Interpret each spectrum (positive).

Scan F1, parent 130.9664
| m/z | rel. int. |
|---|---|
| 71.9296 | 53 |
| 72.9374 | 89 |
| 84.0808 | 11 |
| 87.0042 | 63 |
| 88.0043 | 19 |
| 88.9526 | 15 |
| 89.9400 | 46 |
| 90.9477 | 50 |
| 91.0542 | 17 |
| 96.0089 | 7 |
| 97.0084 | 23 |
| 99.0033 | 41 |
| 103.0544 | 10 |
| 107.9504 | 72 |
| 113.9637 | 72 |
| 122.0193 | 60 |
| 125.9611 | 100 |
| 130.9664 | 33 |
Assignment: Likely iron adduct ion: FeC2H5NO2+. Confidence 0.97. RT = 166 s

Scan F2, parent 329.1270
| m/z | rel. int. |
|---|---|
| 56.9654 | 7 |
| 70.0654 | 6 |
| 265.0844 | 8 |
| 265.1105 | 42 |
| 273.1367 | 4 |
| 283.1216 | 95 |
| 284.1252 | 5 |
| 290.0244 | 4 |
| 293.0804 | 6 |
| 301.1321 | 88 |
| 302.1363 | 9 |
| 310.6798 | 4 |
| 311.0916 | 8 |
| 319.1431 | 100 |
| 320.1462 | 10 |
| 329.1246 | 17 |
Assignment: Mass differences fit CO to 301.1321, CH2O2 to 283.1216, CH2O2 + H2O to 265.1105. By mass alone: 70.0654 C4H8N+. RT = 172 s

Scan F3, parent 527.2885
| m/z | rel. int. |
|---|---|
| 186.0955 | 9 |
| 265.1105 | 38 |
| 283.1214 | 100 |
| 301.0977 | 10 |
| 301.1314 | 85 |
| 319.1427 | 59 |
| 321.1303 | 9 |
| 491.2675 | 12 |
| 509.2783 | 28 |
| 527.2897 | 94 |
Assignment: Candidate ion formulas, none certain: C31H40N2NaO4+ (88% of fragment height). Mass differences fit H2O to 509.2783, 2 H2O to 491.2675. RT = 172 s

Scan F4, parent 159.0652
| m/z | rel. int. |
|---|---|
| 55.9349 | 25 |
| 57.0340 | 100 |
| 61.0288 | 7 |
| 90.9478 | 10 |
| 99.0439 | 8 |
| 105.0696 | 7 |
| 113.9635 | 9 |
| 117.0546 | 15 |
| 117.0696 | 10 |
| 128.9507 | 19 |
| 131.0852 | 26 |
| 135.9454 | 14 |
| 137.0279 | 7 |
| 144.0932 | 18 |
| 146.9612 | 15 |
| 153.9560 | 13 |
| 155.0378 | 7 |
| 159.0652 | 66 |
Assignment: Best ion formula, uncertain: C7H11O4+. May be an in-source fragment. RT = 174 s

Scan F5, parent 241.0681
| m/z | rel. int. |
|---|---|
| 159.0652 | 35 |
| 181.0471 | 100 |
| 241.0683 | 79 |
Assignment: Likely triacetin, CC(=O)OCC(COC(C)=O)OC(C)=O (C9H14O6, [M+Na]+). Class: Glycerolipids. Confidence 0.89. RT = 175 s.
Assigned peaks: 241.0683 C9H14NaO6+ (precursor); 181.0471 C7H10NaO4+ loss of C2H4O2; 159.0652 C7H11O4+ loss of C2H3NaO2
Possible structures for C9H14O6 [M+Na]+ (probability): triacetin, CC(=O)OCC(COC(C)=O)OC(C)=O, p=0.89; something else, p=0.11

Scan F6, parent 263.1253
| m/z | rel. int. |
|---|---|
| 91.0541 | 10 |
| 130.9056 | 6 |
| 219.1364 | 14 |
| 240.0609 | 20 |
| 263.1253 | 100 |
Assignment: C13H20NaO4+; most likely C13H20O4 as [M+Na]+. No structure assigned. RT = 175 s

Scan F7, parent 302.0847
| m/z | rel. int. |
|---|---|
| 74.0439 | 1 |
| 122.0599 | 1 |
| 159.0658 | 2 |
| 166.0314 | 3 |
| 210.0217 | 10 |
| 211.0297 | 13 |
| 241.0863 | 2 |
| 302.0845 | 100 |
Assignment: Candidate ion formulas, none certain: C16H16NO3S+ (69% of fragment height). The first would be C16H15NO3S as [M+H]+. Under C16H16NO3S+: main product ions: 241.0863 C15H13O3+, 210.0217 C9H8NO3S+, 166.0314 C8H8NOS+, 122.0599 C7H8NO+. RT = 176 s

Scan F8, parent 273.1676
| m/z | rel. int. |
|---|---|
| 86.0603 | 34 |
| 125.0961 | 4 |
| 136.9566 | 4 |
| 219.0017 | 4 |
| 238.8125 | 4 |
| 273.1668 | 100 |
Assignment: Ion formula C12H26NaO5+; adduct and structure open. Another ion of the same compound would help confirm this. RT = 176 s

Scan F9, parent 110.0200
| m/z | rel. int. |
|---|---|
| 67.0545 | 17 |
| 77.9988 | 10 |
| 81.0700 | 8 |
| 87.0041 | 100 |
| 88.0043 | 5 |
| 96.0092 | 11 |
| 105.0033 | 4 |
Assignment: Unassigned. RT = 181 s

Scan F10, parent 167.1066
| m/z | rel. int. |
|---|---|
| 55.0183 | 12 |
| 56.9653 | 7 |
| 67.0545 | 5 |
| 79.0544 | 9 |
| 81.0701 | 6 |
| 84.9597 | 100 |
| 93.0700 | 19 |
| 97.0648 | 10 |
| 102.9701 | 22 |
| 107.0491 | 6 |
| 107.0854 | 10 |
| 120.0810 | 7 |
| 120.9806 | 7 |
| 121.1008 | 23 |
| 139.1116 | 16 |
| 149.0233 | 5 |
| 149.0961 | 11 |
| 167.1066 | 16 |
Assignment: Ion formula C10H15O2+; adduct and structure open. RT = 182 s

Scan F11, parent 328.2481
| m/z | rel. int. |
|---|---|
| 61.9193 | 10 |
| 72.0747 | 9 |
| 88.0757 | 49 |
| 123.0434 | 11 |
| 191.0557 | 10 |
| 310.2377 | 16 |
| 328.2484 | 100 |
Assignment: Best ion formula, uncertain: C18H34NO4+. Confidence 0.68. RT = 185 s.
Assigned peaks: 328.2484 C18H34NO4+ (precursor); 310.2377 C18H32NO3+ loss of H2O; 123.0434 C7H7O2+; 88.0757 C4H10NO+
Possible structures for C18H33NO4 [M+H]+ (probability): 14-morpholin-4-yl-14-oxotetradecanoic acid, O=C(O)CCCCCCCCCCCCC(=O)N1CCOCC1, p=0.34; something else, p=0.66

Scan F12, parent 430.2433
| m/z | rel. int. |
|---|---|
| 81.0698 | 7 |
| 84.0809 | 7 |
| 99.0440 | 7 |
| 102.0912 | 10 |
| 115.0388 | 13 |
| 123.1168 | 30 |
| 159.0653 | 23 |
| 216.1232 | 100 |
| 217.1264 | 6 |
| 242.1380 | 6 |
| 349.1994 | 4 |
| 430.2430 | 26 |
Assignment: Likely COC(=O)CCC(=O)OCCN1C(C)(C)CC(OC(=O)CCC(=O)OC)CC1(C)C (C21H35NO8, [M+H]+). Class: Carboxylic acids and derivatives. Confidence 0.78. RT = 186 s.
Assigned peaks: 430.2430 C21H36NO8+ (precursor); 242.1380 C12H20NO4+; 216.1232 C10H18NO4+; 159.0653 C7H11O4+ from *CCOC(=O)CCC(=O)OC; 123.1168 C9H15+; 115.0388 C5H7O3+ from *C(=O)CCC(=O)OC; 102.0912 C5H12NO+; 99.0440 C5H7O2+; 84.0809 C5H10N+ tetrahydropyridinium (piperidine type); 81.0698 C6H9+
Possible structures for C21H35NO8 [M+H]+ (probability): COC(=O)CCC(=O)OCCN1C(C)(C)CC(OC(=O)CCC(=O)OC)CC1(C)C, p=0.78; something else, p=0.22

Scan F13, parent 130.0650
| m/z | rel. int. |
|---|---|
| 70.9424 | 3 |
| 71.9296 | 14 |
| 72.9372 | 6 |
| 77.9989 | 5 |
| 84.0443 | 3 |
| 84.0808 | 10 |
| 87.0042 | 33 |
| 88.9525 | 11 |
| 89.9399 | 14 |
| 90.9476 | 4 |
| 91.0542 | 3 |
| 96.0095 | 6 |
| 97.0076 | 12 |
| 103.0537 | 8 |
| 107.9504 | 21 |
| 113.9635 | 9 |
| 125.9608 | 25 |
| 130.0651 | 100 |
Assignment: Best ion formula, uncertain: C9H8N+. Some main peaks are unassigned, so the spectrum may be mixed. RT = 188 s

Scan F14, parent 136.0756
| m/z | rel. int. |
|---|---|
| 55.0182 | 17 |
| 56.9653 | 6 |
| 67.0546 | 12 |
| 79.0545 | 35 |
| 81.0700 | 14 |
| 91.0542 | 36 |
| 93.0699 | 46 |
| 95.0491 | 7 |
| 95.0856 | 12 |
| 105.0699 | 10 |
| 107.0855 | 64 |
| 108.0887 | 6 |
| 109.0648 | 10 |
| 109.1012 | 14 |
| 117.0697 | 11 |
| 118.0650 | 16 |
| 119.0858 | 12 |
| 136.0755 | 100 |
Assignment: Mass differences fit H2O to 118.0650, HCN to 109.0648, HNCO to 93.0699, CH3NO to 91.0542. By mass alone: 118.0650 C8H8N+, 109.0648 C7H9O+, 105.0699 C8H9+, 95.0491 C6H7O+, 93.0699 C7H9+, 91.0542 C7H7+, 81.0700 C6H9+, 79.0545 C6H7+, 67.0546 C5H7+, 55.0182 C3H3O+. RT = 188 s

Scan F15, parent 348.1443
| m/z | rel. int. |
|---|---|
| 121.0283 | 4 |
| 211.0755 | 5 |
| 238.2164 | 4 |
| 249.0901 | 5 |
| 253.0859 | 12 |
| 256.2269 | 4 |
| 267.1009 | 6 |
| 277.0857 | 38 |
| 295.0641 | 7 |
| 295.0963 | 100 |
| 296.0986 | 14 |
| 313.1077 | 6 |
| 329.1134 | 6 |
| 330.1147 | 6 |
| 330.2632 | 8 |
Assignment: C18H22NO6+; most likely C18H18O6 as [M+NH4]+. No structure assigned. Confidence 0.85. RT = 189 s.
Assigned peaks: 313.1077 C18H17O5+ loss of H2O + NH3; 295.0963 C18H15O4+ loss of 2 H2O + NH3; 277.0857 C18H13O3+ loss of H9NO3; 267.1009 C17H15O3+ loss of CH7NO3; 253.0859 C16H13O3+ loss of C2H9NO3; 211.0755 C14H11O2+; 121.0283 C7H5O2+
Possible structures for C18H18O6 [M+NH4]+ (probability): O=C(O)CCc1ccc(O)c(-c2cc(CCC(=O)O)ccc2O)c1, p=0.12; something else, p=0.88

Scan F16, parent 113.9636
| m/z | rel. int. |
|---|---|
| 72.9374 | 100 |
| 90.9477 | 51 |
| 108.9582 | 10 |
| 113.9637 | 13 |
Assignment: Likely iron adduct ion: FeC2H4NO+. Confidence 0.97. RT = 190 s

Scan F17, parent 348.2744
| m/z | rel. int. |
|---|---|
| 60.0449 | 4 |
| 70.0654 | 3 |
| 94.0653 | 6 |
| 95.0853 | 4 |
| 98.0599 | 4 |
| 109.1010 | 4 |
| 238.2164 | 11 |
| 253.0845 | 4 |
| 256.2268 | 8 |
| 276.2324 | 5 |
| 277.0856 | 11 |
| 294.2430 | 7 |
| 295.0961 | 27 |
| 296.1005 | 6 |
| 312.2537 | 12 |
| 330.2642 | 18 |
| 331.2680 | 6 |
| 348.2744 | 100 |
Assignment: C18H38NO5+; most likely C18H37NO5 as [M+H]+. No structure assigned. Confidence 0.96. RT = 190 s.
Assigned peaks: 348.2744 C18H38NO5+ (precursor); 330.2642 C18H36NO4+ loss of H2O; 312.2537 C18H34NO3+ loss of 2 H2O; 294.2430 C18H32NO2+ loss of 3 H2O; 276.2324 C18H30NO+ loss of H8O4; 256.2268 C15H30NO2+ loss of C3H8O3; 238.2164 C15H28NO+; 109.1010 C8H13+; 98.0599 C5H8NO+; 95.0853 C7H11+; 94.0653 C6H8N+; 70.0654 C4H8N+; 60.0449 C2H6NO+
Possible structures for C18H37NO5 [M+H]+ (probability): OCCCCCCCCCCCCC(O)C1NC(CO)C(O)C1O, p=0.18; Broussonetine M, OCCCC(O)CCCCCCCCCC1NC(CO)C(O)C1O, p=0.13; OCCCCC(O)CCCCCCCCC1NC(CO)C(O)C1O, p=0.08; something else, p=0.61

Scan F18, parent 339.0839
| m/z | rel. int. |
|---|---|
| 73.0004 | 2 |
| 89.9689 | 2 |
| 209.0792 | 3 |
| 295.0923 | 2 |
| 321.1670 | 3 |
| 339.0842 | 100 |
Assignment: Best ion formula, uncertain: C17H16NaO6+. This scan alone may not settle the call. RT = 191 s

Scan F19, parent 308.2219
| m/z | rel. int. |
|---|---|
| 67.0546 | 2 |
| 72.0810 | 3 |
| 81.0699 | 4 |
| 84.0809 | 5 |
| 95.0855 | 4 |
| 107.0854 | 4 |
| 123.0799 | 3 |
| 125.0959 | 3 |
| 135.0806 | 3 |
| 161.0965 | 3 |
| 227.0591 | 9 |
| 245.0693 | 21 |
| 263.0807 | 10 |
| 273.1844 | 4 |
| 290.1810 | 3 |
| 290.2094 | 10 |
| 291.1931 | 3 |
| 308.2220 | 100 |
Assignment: Best ion formula, uncertain: C18H30NO3+. RT = 192 s

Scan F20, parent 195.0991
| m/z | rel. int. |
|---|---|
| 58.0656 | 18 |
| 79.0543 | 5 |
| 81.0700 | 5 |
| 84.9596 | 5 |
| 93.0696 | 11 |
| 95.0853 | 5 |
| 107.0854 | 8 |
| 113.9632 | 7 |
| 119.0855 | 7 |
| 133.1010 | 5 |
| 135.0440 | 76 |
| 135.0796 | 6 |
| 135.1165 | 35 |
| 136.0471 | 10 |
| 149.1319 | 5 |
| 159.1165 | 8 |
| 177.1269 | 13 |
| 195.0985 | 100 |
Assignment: Best ion formula, uncertain: C9H16NaO3+. The call may need more than this one scan. RT = 193 s

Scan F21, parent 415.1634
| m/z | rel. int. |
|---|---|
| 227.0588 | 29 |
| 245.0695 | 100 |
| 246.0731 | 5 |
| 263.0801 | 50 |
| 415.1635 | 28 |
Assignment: Unassigned. RT = 193 s

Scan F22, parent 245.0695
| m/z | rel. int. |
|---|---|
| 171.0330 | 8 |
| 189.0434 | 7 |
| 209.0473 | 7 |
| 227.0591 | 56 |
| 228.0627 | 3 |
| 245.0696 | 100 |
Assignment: Reads as metal adduct ion. Confidence 0.92. RT = 194 s

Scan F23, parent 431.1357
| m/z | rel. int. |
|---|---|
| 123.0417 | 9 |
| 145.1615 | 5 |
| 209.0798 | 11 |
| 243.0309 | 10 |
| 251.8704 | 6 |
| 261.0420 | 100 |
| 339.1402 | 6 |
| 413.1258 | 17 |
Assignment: Mass differences fit H2O to 413.1258. RT = 194 s

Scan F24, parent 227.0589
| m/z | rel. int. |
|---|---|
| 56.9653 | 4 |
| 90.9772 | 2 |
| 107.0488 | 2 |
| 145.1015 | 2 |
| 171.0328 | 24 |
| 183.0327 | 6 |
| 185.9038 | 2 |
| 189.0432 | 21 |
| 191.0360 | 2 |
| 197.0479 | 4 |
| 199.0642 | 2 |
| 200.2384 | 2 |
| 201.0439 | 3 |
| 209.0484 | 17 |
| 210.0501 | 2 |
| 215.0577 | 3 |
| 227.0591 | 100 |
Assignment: Reads as metal adduct ion. Confidence 0.97. RT = 194 s

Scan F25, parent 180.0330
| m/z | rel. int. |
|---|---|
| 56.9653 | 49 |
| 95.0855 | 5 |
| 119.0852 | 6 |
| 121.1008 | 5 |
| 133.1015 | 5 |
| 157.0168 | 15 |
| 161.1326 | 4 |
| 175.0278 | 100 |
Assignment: Likely calcium adduct ion: CaC7H10NO2+. Confidence 0.60. RT = 195 s

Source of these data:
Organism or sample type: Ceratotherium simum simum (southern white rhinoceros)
Acquired on: Q Exactive
This injection: sex: female; material: feces; latitude and longitude as deposited: 32.88 N, 117.23 W; extract: methanol-water (1:1); health: healthy; setting: zoo; method: C18 reverse phase, positive ESI, Q Exactive
Project: SD Zoo - Rhino fecal samples 2019
